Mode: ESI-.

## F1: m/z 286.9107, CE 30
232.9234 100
Likely metal adduct ion. Estimated probability 0.62. RT = 1.3 min

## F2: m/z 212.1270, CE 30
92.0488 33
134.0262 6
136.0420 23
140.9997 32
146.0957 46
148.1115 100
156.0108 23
No formula scored well. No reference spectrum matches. The spectrum may be mixed. RT = 1.3 min

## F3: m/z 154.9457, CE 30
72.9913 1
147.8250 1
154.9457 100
Tentative composition C7HCl2-. Possibly formed in the source. RT = 1.3 min

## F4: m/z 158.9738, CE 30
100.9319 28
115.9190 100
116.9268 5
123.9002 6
Likely inorganic or metal-containing ion. Estimated probability 0.80. RT = 1.3 min

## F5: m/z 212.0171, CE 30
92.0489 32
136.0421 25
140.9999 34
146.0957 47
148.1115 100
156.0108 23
No formula scored well. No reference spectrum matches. The spectrum may be mixed. RT = 1.3 min

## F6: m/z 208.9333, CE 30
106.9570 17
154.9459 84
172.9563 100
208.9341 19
Tentative composition C7H4Cl3O-. A better scan would help confirm this. RT = 1.3 min

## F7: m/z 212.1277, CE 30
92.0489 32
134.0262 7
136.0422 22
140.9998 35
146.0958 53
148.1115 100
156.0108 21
No formula scored well. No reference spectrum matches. The spectrum may be mixed. RT = 1.3 min

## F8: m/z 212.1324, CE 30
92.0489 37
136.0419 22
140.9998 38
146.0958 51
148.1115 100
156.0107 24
No formula scored well. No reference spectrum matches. The spectrum may be mixed. RT = 1.3 min

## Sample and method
Species: Homo sapiens
Instrument: Thermo Q Exactive Plus Orbitrap
Preparation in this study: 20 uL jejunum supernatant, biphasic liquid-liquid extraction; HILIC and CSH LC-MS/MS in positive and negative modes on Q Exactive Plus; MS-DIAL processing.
Sample: time: time point 1; material: jejunum lumen supernatant; method: CSH, negative mode; factor: Time point 1
Project: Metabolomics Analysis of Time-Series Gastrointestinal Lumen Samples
